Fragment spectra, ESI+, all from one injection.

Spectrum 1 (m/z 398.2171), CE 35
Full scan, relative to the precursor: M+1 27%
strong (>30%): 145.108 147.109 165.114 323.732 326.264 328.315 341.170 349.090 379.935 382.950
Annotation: No formula scored well. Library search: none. Eluted at 5784 s.

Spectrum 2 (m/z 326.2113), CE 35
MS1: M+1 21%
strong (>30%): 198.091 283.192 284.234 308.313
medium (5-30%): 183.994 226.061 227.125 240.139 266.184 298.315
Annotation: Best ion formula, uncertain: C21H28NO2+. Much of the strong signal is not assigned to this ion. Eluted at 5810 s.

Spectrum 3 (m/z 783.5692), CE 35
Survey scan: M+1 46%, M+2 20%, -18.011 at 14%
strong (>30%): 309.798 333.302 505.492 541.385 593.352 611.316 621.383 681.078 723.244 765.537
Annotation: Best ion formula, uncertain: C44H81NO8P+. What was isolated is the M+1 isotope of that ion. Eluted at 5786 s.

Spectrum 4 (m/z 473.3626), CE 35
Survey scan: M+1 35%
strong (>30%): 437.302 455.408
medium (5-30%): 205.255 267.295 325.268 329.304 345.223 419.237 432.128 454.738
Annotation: Best ion formula, uncertain: C30H49O4+. Much of the strong signal is not assigned to this ion. Eluted at 5844 s.

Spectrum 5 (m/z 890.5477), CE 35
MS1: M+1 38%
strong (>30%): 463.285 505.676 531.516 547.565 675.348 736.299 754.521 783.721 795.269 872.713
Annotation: Best ion formula, uncertain: C45H80NO16+. Eluted at 5833 s.

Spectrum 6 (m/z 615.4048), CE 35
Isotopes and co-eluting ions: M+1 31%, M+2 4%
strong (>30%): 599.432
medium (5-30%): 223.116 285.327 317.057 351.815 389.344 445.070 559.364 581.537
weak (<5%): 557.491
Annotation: Best ion formula, uncertain: C40H55O5+. Another ion of the same compound would help confirm this. Much of the strong signal is not assigned to this ion. Eluted at 5978 s.

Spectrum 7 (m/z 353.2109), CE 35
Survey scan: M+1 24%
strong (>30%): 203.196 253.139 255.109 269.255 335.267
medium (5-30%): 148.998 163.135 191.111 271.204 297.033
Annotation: Composition C23H29O3+; not identified further. This scan alone may not settle the call. Much of the strong signal is not assigned to this ion. Eluted at 5769 s.

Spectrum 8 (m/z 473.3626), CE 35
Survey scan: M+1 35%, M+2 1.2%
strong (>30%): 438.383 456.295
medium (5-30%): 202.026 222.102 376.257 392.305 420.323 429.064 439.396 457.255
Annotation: Best ion formula, uncertain: C30H49O4+. This scan alone may not settle the call. Much of the strong signal is not assigned to this ion. Eluted at 5849 s.

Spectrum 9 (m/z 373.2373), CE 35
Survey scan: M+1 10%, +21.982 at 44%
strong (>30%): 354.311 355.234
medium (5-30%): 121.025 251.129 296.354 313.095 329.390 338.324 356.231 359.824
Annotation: Best ion formula, uncertain: C23H33O4+. Much of the strong signal is not assigned to this ion. Eluted at 5838 s.

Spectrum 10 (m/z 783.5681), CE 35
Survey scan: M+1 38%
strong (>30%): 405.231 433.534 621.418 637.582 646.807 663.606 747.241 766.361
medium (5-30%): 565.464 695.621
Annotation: Best ion formula, uncertain: C44H81NO8P+. What was isolated is the M+1 isotope of that ion. Eluted at 5787 s.

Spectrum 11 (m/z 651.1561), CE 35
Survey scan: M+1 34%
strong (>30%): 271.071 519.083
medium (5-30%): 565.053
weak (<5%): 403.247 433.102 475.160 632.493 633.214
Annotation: Composition C29H31O17+; not identified further. This scan alone may not settle the call. Much of the strong signal is not assigned to this ion. Eluted at 5850 s.

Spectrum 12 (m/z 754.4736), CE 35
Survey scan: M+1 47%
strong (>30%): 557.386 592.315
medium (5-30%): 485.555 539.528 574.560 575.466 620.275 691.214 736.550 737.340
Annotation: Best ion formula, uncertain: C40H68NO12+. Much of the strong signal is not assigned to this ion. Eluted at 5857 s.

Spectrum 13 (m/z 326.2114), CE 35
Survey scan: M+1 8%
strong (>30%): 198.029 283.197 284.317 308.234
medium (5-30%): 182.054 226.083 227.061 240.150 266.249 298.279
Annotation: Best ion formula, uncertain: C21H28NO2+. This scan alone may not settle the call. Much of the strong signal is not assigned to this ion. Eluted at 5809 s.

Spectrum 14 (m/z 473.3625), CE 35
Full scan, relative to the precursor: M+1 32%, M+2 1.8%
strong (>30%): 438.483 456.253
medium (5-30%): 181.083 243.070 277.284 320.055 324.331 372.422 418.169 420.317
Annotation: Best ion formula, uncertain: C30H49O4+. Much of the strong signal is not assigned to this ion. Eluted at 5853 s.

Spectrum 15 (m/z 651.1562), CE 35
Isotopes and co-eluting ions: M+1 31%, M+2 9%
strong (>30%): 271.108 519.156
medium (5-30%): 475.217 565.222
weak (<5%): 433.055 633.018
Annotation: Composition C29H31O17+; not identified further. This scan alone may not settle the call. Much of the strong signal is not assigned to this ion. Eluted at 5875 s.

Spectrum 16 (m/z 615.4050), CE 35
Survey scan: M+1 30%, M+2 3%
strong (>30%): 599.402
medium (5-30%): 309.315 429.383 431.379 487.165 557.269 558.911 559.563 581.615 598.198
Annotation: Best ion formula, uncertain: C40H55O5+. Another ion of the same compound would help confirm this. Much of the strong signal is not assigned to this ion. Eluted at 5976 s.

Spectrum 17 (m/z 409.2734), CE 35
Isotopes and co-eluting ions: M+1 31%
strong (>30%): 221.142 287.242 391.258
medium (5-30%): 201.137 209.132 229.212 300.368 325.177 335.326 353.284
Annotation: Best ion formula, uncertain: C27H37O3+. Much of the strong signal is not assigned to this ion. Eluted at 5923 s.

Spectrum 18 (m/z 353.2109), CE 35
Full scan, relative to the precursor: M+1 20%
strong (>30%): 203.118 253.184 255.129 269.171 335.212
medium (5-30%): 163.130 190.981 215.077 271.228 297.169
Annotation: Composition C23H29O3+; not identified further. This scan alone may not settle the call. Much of the strong signal is not assigned to this ion. Eluted at 5767 s.

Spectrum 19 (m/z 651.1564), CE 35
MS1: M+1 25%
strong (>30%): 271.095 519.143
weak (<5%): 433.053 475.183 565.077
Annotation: Composition C29H31O17+; not identified further. This scan alone may not settle the call. Eluted at 5853 s.

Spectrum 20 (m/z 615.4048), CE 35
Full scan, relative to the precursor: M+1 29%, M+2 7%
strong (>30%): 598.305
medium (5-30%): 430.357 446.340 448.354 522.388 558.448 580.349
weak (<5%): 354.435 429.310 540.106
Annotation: Best ion formula, uncertain: C40H55O5+. Another ion of the same compound would help confirm this. Much of the strong signal is not assigned to this ion. Eluted at 5987 s.

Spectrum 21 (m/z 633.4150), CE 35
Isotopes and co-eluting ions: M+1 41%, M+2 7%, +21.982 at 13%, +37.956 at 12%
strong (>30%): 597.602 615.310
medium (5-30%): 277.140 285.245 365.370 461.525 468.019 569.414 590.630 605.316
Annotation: Best ion formula, uncertain: C40H57O6+. This scan alone may not settle the call. Much of the strong signal is not assigned to this ion. Eluted at 5988 s.

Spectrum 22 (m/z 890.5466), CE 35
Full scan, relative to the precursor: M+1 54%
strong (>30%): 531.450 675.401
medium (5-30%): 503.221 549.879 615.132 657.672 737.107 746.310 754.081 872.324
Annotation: Best ion formula, uncertain: C45H80NO16+. Eluted at 5775 s.

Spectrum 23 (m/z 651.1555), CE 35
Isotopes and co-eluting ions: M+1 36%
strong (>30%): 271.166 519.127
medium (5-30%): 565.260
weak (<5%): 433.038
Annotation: Composition C29H31O17+; not identified further. This scan alone may not settle the call. Much of the strong signal is not assigned to this ion. Eluted at 5828 s.

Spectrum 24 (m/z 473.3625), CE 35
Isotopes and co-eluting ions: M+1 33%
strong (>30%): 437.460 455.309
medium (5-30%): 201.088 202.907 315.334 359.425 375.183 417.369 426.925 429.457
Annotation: Best ion formula, uncertain: C30H49O4+. Much of the strong signal is not assigned to this ion. Eluted at 5839 s.

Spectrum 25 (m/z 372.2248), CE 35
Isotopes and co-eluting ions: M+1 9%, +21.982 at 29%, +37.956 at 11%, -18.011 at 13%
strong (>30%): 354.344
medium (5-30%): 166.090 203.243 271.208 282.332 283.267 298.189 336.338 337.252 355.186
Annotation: Composition C23H31O4+; not identified further. What was isolated is the M+1 isotope of that ion. Eluted at 5763 s.

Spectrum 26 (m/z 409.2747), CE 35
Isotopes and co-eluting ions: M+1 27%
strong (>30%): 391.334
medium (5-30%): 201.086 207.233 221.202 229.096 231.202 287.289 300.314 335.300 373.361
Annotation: Best ion formula, uncertain: C27H37O3+. This scan alone may not settle the call. Much of the strong signal is not assigned to this ion. Eluted at 5896 s.

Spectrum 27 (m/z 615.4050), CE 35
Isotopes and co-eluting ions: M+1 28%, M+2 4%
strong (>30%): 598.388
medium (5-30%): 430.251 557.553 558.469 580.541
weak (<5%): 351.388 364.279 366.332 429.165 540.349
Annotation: Best ion formula, uncertain: C40H55O5+. Another ion of the same compound would help confirm this. Much of the strong signal is not assigned to this ion. Eluted at 5984 s.

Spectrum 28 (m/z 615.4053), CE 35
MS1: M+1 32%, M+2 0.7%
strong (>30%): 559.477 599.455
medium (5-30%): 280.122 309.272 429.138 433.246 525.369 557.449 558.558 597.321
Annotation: Best ion formula, uncertain: C40H55O5+. Another ion of the same compound would help confirm this. Much of the strong signal is not assigned to this ion. Eluted at 5979 s.

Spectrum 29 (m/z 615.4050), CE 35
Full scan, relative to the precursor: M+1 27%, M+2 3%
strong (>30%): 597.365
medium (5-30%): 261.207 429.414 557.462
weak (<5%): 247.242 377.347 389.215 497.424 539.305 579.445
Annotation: Best ion formula, uncertain: C40H55O5+. Another ion of the same compound would help confirm this. Much of the strong signal is not assigned to this ion. Eluted at 5969 s.

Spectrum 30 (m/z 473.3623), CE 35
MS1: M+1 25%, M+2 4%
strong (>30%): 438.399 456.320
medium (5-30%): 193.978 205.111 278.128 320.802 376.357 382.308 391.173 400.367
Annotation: Best ion formula, uncertain: C30H49O4+. This scan alone may not settle the call. Much of the strong signal is not assigned to this ion. Eluted at 5851 s.

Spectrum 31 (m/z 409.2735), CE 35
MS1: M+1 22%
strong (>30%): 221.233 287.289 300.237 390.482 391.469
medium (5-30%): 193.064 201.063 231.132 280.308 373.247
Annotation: Best ion formula, uncertain: C27H37O3+. This scan alone may not settle the call. Much of the strong signal is not assigned to this ion. Eluted at 5898 s.

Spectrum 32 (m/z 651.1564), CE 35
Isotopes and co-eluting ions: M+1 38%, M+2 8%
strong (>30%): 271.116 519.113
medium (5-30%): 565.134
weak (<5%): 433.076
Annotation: Composition C29H31O17+; not identified further. This scan alone may not settle the call. Eluted at 5881 s.

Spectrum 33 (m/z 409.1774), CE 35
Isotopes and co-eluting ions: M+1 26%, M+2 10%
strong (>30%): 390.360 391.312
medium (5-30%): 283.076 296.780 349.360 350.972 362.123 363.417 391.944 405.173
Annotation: Best ion formula, uncertain: C23H30KO4+. Another ion of the same compound would help confirm this. Much of the strong signal is not assigned to this ion. Eluted at 5768 s.

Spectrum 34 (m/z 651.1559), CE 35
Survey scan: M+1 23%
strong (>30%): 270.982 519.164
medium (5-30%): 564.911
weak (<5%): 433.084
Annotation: Composition C29H31O17+; not identified further. This scan alone may not settle the call. Much of the strong signal is not assigned to this ion. Eluted at 5796 s.

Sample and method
Listed for the study as a whole: Petroselinum crispum, blank sample
Mass spectrometer: LTQ-FT (Thermo Fisher Scientific)
Run details: organism: Petroselinum crispum; cultivar: Paramount; tissue: shoot
Study: LC-MS analysis of parsley
Accession: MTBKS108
